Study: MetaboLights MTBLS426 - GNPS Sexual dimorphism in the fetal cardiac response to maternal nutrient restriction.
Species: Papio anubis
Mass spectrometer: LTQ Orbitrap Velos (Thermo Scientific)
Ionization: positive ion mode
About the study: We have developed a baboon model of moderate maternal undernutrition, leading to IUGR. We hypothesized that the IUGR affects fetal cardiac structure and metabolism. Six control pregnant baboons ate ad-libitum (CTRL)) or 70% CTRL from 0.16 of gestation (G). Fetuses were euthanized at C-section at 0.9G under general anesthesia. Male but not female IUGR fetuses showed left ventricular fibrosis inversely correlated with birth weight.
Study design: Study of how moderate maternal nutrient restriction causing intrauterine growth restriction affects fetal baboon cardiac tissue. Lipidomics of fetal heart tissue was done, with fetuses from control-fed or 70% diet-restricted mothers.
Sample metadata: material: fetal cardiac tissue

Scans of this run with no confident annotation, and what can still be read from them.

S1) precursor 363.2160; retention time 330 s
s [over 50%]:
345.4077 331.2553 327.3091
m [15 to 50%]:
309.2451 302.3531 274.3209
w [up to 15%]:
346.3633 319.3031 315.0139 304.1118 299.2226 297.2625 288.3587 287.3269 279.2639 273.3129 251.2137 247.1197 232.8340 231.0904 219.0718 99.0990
Tentative composition C21H31O5+. This scan alone may not settle the call. Much of the strong signal is not assigned to this ion.

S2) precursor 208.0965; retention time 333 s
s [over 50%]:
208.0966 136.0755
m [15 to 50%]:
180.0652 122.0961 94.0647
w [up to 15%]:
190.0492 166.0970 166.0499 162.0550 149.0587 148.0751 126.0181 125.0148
[M+H]+ of C11H13NO3; best candidate, uncertain: ethyl 4-acetamidobenzoate, CCOC(=O)c1ccc(NC(C)=O)cc1.
Possible structures for C11H13NO3 [M+H]+ (probability): ethyl 4-acetamidobenzoate, CCOC(=O)c1ccc(NC(C)=O)cc1 (67%); not listed (33%)
Assigned peaks: 94.0647 C6H8N+ (C5H6O3 lost); 122.0961 C8H12N+ (C3H2O3 lost); 126.0181 C5H4NO3+ (C6H10 lost); 136.0755 C8H10NO+ (C3H4O2 lost); 148.0751 C9H10NO+ (C2H4O2 lost); 149.0587 C9H9O2+ (C2H5NO lost); 162.0550 C9H8NO2+ (C2H6O lost); 166.0499 C8H8NO3+ (C3H6 lost); 180.0652 C9H10NO3+ (C2H4 lost); 208.0966 C11H14NO3+ (precursor)

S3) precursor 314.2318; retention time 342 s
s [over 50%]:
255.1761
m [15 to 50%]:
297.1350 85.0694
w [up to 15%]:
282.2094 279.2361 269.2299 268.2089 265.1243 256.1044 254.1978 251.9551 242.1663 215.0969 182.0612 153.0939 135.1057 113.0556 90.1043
Composition C17H32NO4+; not identified further. This scan alone may not settle the call. Much of the strong signal is not assigned to this ion.

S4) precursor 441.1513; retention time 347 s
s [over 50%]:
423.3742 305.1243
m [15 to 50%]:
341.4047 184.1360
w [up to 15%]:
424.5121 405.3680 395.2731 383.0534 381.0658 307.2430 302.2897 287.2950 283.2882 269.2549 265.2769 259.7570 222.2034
Composition C22H26NaO8+; not identified further. This scan alone may not settle the call. Much of the strong signal is not assigned to this ion.

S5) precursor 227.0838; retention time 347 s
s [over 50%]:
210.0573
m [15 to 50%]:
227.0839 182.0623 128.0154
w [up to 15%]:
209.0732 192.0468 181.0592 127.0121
Probably not a sample metabolite as such: iron adduct ion, FeC9H19N2O+.

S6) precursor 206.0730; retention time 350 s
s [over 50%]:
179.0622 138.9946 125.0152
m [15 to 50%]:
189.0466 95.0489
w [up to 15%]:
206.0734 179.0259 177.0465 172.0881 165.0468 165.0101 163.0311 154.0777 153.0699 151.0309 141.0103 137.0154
[M+H-H2O]+ of C12H14ClNO, probably Norketamine, NC1(c2ccccc2Cl)CCCCC1=O.
Possible structures for C12H14ClNO [M+H-H2O]+ (probability): Norketamine, NC1(c2ccccc2Cl)CCCCC1=O (84%); not listed (16%)
Assigned peaks: 125.0152 C7H6Cl+ chlorobenzyl; 137.0154 C8H6Cl+ (C4H7N lost); 151.0309 C9H8Cl+ (C3H5N lost); 163.0311 C10H8Cl+ (C2H5N lost); 165.0468 C10H10Cl+ (C2H3N lost); 177.0465 C11H10Cl+ (CH3N lost); 179.0622 C11H12Cl+ (HCN lost); 189.0466 C12H10Cl+ (NH3 lost); 206.0734 C12H13ClN+ (precursor)

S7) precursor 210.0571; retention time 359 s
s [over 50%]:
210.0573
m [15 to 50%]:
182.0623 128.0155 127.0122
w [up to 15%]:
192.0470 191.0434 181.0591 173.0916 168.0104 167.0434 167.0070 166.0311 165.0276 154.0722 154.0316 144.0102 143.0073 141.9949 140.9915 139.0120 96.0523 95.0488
Probably not a sample metabolite as such: iron adduct ion, FeC9H16NO+.

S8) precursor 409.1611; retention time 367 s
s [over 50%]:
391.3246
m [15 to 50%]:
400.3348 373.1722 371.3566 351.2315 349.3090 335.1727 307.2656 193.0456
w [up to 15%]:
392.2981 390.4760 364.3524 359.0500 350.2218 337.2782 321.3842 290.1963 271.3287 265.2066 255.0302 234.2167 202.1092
Tentative composition C22H26NaO6+. Much of the strong signal is not assigned to this ion.

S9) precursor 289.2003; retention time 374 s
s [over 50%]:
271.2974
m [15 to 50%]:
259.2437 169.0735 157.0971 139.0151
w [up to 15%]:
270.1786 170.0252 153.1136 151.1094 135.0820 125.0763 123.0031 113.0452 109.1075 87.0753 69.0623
Composition C15H29O5+; not identified further. This scan alone may not settle the call. Much of the strong signal is not assigned to this ion.

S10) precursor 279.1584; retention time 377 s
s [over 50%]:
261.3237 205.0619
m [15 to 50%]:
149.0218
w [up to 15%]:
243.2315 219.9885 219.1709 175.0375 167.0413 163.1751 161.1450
Composition C16H23O4+; not identified further. This scan alone may not settle the call. Much of the strong signal is not assigned to this ion.

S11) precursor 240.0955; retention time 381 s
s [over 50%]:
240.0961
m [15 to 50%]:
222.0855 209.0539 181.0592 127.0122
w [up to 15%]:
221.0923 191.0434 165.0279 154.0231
Tentative composition C13H17ClNO+. What was isolated is the M+2 isotope of that ion.

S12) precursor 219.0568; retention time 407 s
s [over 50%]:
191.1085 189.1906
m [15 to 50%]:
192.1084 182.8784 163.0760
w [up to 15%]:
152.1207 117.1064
Composition C13H12ClO+; not identified further. This scan alone may not settle the call. Much of the strong signal is not assigned to this ion.

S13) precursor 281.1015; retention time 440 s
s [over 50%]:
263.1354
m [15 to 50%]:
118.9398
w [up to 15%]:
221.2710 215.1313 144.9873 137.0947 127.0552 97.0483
Composition C14H17O6+; not identified further. This scan alone may not settle the call. Much of the strong signal is not assigned to this ion.

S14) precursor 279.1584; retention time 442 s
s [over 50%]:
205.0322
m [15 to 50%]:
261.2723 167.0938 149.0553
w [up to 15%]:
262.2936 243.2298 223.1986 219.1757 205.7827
Composition C16H23O4+; not identified further. This scan alone may not settle the call. Much of the strong signal is not assigned to this ion.

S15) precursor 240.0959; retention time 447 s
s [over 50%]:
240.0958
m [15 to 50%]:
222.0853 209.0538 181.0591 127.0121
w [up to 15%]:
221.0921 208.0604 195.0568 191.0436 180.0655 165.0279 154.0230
Composition C13H17ClNO+; not identified further. What was isolated is the M+2 isotope of that ion.

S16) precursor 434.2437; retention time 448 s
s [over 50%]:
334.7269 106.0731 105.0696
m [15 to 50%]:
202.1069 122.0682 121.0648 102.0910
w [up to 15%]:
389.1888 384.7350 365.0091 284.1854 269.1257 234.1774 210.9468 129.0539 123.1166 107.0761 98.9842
Fragments with one fitting formula: 123.1166 C9H15+, 121.0648 C8H9O+, 105.0696 C8H9+. Formula: undetermined. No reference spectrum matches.

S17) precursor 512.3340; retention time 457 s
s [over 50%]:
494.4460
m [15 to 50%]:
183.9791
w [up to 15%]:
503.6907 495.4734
Composition C24H51NO8P+; not identified further. This scan alone may not settle the call. Much of the strong signal is not assigned to this ion.

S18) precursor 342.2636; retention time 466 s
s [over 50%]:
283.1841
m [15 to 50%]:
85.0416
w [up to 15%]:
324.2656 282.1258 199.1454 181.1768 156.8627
Tentative composition C19H36NO4+. This scan alone may not settle the call. Much of the strong signal is not assigned to this ion.

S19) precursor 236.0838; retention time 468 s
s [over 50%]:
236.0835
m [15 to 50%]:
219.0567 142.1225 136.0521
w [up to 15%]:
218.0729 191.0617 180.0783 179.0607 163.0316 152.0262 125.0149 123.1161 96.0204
Tentative composition C13H15ClNO+.
Assigned peaks: 96.0204 C2H7ClNO+ (C11H8 lost); 125.0149 C7H6Cl+ (C6H9NO lost); 136.0521 C5H11ClNO+ (C8H4 lost); 152.0262 C8H7ClN+ (C5H8O lost); 163.0316 C10H8Cl+ (C3H7NO lost); 191.0617 C12H12Cl+ (CH3NO lost); 218.0729 C13H13ClN+ (H2O lost); 219.0567 C13H12ClO+ (NH3 lost); 236.0835 C13H15ClNO+ (precursor)

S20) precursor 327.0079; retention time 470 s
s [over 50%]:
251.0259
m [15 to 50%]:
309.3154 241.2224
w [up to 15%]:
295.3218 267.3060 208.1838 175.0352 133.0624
Composition C9H19Cl3O4P+; not identified further. This scan alone may not settle the call. Much of the strong signal is not assigned to this ion.

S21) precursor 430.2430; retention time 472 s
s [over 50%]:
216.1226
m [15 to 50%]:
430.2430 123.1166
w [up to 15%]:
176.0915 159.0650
[M+H]+ of C21H35NO8, probably COC(=O)CCC(=O)OCCN1C(C)(C)CC(OC(=O)CCC(=O)OC)CC1(C)C. Class: Carboxylic acids and derivatives.
Possible structures for C21H35NO8 [M+H]+ (probability): COC(=O)CCC(=O)OCCN1C(C)(C)CC(OC(=O)CCC(=O)OC)CC1(C)C (76%); not listed (24%)
Assigned peaks: 123.1166 C9H15+; 159.0650 C7H11O4+ (piece *CCOC(=O)CCC(=O)OC); 176.0915 C7H14NO4+; 216.1226 C10H18NO4+; 430.2430 C21H36NO8+ (precursor)

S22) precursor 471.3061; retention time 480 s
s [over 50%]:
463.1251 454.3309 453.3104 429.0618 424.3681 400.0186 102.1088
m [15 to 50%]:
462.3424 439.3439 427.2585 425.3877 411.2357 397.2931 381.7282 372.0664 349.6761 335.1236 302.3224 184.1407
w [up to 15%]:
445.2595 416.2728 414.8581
Tentative composition C24H43N2O7+. This scan alone may not settle the call. Much of the strong signal is not assigned to this ion.
